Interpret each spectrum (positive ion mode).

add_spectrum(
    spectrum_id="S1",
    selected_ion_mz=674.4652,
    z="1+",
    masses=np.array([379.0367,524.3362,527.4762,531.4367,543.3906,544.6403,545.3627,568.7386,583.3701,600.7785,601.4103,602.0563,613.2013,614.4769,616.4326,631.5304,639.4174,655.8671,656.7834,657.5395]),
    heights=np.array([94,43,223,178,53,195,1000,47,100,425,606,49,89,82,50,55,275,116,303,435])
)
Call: Best ion formula, uncertain: C39H64NO8+. tR 8.2 min.

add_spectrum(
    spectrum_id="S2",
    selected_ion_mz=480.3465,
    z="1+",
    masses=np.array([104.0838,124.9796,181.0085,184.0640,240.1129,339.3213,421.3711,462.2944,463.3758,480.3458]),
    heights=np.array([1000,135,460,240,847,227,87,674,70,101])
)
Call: Best ion formula, uncertain: C24H51NO6P+. tR 8.3 min.

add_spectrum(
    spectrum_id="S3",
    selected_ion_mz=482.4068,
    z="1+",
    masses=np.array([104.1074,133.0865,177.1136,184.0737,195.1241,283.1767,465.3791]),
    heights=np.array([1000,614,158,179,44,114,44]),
    label=["","","","","C8H19O5+","C12H27O7+ loss of C13H29N","C25H53O7+ loss of NH3"]
)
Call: Best ion formula, uncertain: C25H56NO7+. tR 8.3 min.

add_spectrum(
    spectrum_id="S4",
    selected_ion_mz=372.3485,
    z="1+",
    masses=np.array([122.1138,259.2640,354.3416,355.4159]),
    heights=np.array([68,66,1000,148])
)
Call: Best ion formula, uncertain: C22H46NO3+. tR 8.4 min.

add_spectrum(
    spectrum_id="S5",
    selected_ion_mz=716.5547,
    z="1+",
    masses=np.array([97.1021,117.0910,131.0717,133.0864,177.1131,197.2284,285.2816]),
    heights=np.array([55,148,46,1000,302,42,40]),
    label=["C7H13+","C6H13O2+","C6H11O3+","C6H13O3+","C8H17O4+","",""]
)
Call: [M+NH4]+ of C36H74O12; a weak lead is CCCCCCCCCCCCCCOCCOCCOCCOCCOCCOCCOCCOCCOCCOCCOCCO or something close to it. Class: Organooxygen compounds. tR 8.4 min.
Ranked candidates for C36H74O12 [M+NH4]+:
50% CCCCCCCCCCCCCCOCCOCCOCCOCCOCCOCCOCCOCCOCCOCCOCCO
50% something else

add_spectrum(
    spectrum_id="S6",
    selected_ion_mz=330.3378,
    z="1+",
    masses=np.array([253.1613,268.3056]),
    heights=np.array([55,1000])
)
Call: The ion is C20H44NO2+. Much of the strong signal is not assigned to this ion. tR 8.4 min.

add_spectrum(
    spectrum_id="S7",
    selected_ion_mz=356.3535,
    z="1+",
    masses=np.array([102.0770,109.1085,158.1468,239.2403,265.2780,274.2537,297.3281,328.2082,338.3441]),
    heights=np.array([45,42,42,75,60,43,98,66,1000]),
    label=["","","","","","","","","C22H44NO+ loss of H2O"]
)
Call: Likely formula C22H45NO2 ([M+H]+, ion C22H46NO2+). tR 8.4 min.

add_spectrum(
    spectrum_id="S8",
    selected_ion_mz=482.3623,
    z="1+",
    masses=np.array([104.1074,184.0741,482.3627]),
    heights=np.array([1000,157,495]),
    label=["C5H14NO+","C5H15NO4P+","precursor"]
)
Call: Probably LPC O-16:0, C24H52NO6P, as [M+H]+. tR 8.5 min.

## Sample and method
Organism or sample type: Homo sapiens
Instrument: LTQ Orbitrap Velos
Preparation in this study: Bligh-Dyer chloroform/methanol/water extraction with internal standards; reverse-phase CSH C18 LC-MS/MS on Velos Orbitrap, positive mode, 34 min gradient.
Run details: time: 48 h; material: cells; strain: HEK293T; treatment: viral protein NSP10 plasmid
Project: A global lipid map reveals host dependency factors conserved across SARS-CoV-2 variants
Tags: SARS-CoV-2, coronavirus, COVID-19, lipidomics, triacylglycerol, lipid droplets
